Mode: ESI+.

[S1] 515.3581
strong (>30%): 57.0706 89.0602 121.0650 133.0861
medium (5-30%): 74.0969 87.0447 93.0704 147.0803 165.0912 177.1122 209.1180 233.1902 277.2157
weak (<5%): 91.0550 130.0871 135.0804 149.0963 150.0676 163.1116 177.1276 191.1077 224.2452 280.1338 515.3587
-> [M+H]+ of C28H50O8, probably CC(C)(C)CC(C)(C)c1ccc(OCCOCCOCCOCCOCCOCCOCCO)cc1. Likely class: Benzene and substituted derivatives. Confidence 0.72. It comes off at 601 s.
Chance of each structure for C28H50O8 [M+H]+: CC(C)(C)CC(C)(C)c1ccc(OCCOCCOCCOCCOCCOCCOCCO)cc1 0.72 | not listed 0.28
Peak assignments: 515.3587 C28H51O8+ precursor | 233.1902 C16H25O+ (piece *CCOc1ccc(C(C)(C)CC(C)(C)C)cc1) | 209.1180 C12H17O3+ | 165.0912 C10H13O2+ | 149.0963 C10H13O+ | 147.0803 C10H11O+ | 135.0804 C9H11O+ | 121.0650 C8H9O+ | 93.0704 C7H9+ | 87.0447 C4H7O2+ | 57.0706 C4H9+ (piece *C(C)(C)C)

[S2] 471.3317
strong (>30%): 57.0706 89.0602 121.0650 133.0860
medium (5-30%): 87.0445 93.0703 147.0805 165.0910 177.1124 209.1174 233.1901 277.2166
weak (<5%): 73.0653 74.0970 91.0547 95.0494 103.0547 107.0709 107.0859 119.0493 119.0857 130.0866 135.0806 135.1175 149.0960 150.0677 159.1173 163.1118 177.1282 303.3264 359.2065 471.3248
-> [M+H]+ of C26H46O7, probably CC(C)(C)CC(C)(C)c1ccc(OCCOCCOCCOCCOCCOCCO)cc1. Confidence 0.77. It comes off at 601 s.
Chance of each structure for C26H46O7 [M+H]+: CC(C)(C)CC(C)(C)c1ccc(OCCOCCOCCOCCOCCOCCO)cc1 0.77 | not listed 0.23
Peak assignments: 277.2166 C18H29O2+ (piece *CCOCCOc1ccc(C(C)(C)CC(C)(C)C)cc1) | 233.1901 C16H25O+ (piece *CCOc1ccc(C(C)(C)CC(C)(C)C)cc1) | 209.1174 C12H17O3+ | 165.0910 C10H13O2+ | 147.0805 C10H11O+ | 121.0650 C8H9O+ | 93.0703 C7H9+ | 87.0445 C4H7O2+ | 57.0706 C4H9+ (piece *C(C)(C)C)

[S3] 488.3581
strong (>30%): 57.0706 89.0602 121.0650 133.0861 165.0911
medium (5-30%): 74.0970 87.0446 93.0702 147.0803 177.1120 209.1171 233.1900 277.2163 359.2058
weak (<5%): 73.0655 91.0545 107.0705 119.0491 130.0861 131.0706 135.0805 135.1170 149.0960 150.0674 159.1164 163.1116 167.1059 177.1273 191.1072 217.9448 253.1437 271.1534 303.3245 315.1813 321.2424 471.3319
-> [M+NH4]+ of C26H46O7, probably CC(C)(C)CC(C)(C)c1ccc(OCCOCCOCCOCCOCCOCCO)cc1. Likely class: Benzene and substituted derivatives. Confidence 0.78. It comes off at 602 s.
Chance of each structure for C26H46O7 [M+NH4]+: CC(C)(C)CC(C)(C)c1ccc(OCCOCCOCCOCCOCCOCCO)cc1 0.78 | not listed 0.22
Peak assignments: 233.1900 C16H25O+ (piece *CCOc1ccc(C(C)(C)CC(C)(C)C)cc1) | 209.1171 C12H17O3+ | 165.0911 C10H13O2+ | 147.0803 C10H11O+ | 121.0650 C8H9O+ | 93.0702 C7H9+ | 87.0446 C4H7O2+ | 57.0706 C4H9+ (piece *C(C)(C)C)

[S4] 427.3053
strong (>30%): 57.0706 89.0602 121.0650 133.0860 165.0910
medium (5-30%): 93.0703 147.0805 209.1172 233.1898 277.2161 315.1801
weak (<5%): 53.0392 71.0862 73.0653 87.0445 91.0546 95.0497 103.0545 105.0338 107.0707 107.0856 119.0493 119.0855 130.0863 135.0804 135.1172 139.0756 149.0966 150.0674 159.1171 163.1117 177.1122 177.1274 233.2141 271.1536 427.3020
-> [M+H]+ of C24H42O6; best candidate, uncertain: CC(C)(C)CC(C)(C)c1ccc(OCCOCCOCCOCCOCCO)cc1. Confidence 0.69. It comes off at 602 s.
Chance of each structure for C24H42O6 [M+H]+: CC(C)(C)CC(C)(C)c1ccc(OCCOCCOCCOCCOCCO)cc1 0.69 | not listed 0.31
Peak assignments: 427.3020 C24H43O6+ precursor | 315.1801 C16H27O6+ | 277.2161 C18H29O2+ | 233.1898 C16H25O+ | 209.1172 C12H17O3+ | 165.0910 C10H13O2+ | 147.0805 C10H11O+ | 121.0650 C8H9O+ | 93.0703 C7H9+ | 57.0706 C4H9+

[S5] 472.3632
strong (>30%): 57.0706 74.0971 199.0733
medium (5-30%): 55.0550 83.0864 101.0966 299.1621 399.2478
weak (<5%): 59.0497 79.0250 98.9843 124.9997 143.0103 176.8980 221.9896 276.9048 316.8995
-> Small ions: 101.0966 C6H13O+, 74.0971 C4H12N+, 57.0706 C4H9+. It comes off at 604 s.

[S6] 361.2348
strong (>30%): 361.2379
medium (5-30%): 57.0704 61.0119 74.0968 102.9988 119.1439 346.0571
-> Ion formula C20H34NaO4+; adduct and structure open. This ion alone may not settle the call. It comes off at 604 s.

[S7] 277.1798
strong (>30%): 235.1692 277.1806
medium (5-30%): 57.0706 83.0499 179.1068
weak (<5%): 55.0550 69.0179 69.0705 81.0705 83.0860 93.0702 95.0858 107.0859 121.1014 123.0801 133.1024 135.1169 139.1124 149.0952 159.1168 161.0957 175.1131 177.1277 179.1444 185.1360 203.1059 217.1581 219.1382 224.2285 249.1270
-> C17H25O3+; most likely C17H24O3 as [M+H]+. No structure assigned. Confidence 0.79. It comes off at 606 s.
Chance of each structure for C17H24O3 [M+H]+: (2,6-ditert-butyl-4-formylphenyl) acetate, CC(=O)Oc1c(C(C)(C)C)cc(C=O)cc1C(C)(C)C 0.37 | (2,4-ditert-butyl-6-formylphenyl) acetate, CC(=O)Oc1c(C=O)cc(C(C)(C)C)cc1C(C)(C)C 0.05 | (3,6-ditert-butyl-2-formylphenyl) acetate, CC(=O)Oc1c(C(C)(C)C)ccc(C(C)(C)C)c1C=O 0.03 | CC(=O)OC=C1C=C(C(C)(C)C)C(=O)C(C(C)(C)C)=C1 0.03 | not listed 0.52
Peak assignments: 277.1806 C17H25O3+ precursor | 235.1692 C15H23O2+ | 179.1068 C11H15O2+ | 107.0859 C8H11+ | 83.0860 C6H11+ | 83.0499 C5H7O+ | 57.0706 C4H9+

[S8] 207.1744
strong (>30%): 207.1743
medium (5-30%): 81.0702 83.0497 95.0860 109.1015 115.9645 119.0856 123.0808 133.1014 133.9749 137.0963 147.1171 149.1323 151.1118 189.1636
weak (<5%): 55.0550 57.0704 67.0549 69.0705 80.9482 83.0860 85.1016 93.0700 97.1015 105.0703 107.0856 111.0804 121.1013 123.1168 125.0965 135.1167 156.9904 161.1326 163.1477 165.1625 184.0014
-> C14H23O+; most likely C14H22O as [M+H]+. No structure assigned. Confidence 0.75. It comes off at 607 s.
Peak assignments: 207.1743 C14H23O+ precursor | 189.1636 C14H21+ | 163.1477 C12H19+ | 161.1326 C12H17+ | 151.1118 C10H15O+ | 149.1323 C11H17+ | 147.1171 C11H15+ | 137.0963 C9H13O+ | 135.1167 C10H15+ | 133.1014 C10H13+ | 125.0965 C8H13O+ | 123.1168 C9H15+ | 123.0808 C8H11O+ | 121.1013 C9H13+ | 119.0856 C9H11+ | 111.0804 C7H11O+ | 109.1015 C8H13+ | 107.0856 C8H11+ | 105.0703 C8H9+ | 97.1015 C7H13+ | 95.0860 C7H11+ | 93.0700 C7H9+ | 85.1016 C6H13+ | 83.0860 C6H11+ | 83.0497 C5H7O+ | 81.0702 C6H9+ | 69.0705 C5H9+ | 67.0549 C5H7+ | 57.0704 C4H9+ | 55.0550 C4H7+

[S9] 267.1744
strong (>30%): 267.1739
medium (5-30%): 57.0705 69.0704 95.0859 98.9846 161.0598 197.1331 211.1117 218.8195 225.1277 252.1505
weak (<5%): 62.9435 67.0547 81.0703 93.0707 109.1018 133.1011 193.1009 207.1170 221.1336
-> Best ion formula, uncertain: C19H23O+. This ion alone may not settle the call. Confidence 0.88. It comes off at 607 s.
Peak assignments: 267.1739 C19H23O+ precursor | 225.1277 C16H17O+ | 221.1336 C17H17+ | 211.1117 C15H15O+ | 207.1170 C16H15+ | 197.1331 C15H17+ | 193.1009 C15H13+ | 133.1011 C10H13+ | 109.1018 C8H13+ | 95.0859 C7H11+ | 93.0707 C7H9+ | 81.0703 C6H9+ | 69.0704 C5H9+ | 67.0547 C5H7+ | 57.0705 C4H9+

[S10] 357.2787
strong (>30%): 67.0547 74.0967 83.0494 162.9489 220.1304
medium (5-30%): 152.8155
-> Best ion formula, uncertain: C24H37O2+. This scan alone may not settle the call. It comes off at 608 s.

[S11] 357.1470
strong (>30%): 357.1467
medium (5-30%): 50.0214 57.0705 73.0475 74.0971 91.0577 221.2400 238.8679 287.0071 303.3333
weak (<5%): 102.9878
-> Small ions: 74.0971 C4H12N+, 57.0705 C4H9+. It comes off at 609 s.

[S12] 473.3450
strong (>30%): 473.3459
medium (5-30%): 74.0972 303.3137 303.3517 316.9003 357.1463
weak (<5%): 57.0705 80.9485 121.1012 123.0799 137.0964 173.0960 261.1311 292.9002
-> Small ions: 137.0964 C9H13O+, 121.1012 C9H13+, 74.0972 C4H12N+, 57.0705 C4H9+. It comes off at 609 s.

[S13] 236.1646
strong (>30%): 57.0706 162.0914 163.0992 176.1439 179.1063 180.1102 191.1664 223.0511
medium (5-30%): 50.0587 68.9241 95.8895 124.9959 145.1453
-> Precursor loses C2H4O2 to 176.1439. Small ions: 162.0914 C10H12NO+, 145.1453 C6H17N4+, 57.0706 C4H9+. It comes off at 610 s.

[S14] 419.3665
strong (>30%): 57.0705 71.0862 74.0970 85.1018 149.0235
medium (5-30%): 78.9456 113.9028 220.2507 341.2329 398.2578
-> Small ions: 85.1018 C6H13+, 74.0970 C4H12N+, 71.0862 C5H11+, 57.0705 C4H9+. It comes off at 611 s.

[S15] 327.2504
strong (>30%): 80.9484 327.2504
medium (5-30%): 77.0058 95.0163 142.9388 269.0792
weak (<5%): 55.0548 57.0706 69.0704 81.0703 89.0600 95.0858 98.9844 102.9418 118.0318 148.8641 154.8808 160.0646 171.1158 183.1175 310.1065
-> Ion formula C17H36NaO4+; adduct and structure open. This ion alone may not settle the call. Some main peaks are unassigned, so the spectrum may be mixed. It comes off at 614 s.

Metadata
Source given for the study: environmental samples
Mass spectrometer: Q Exactive HF
Preparation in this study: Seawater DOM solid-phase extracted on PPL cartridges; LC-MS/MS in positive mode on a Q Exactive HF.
Material: seawater dissolved organic matter
Method: LC-MS/MS positive mode, Q Exactive HF
Extract: PPL solid-phase extraction
Setting: ocean cast 12
Project: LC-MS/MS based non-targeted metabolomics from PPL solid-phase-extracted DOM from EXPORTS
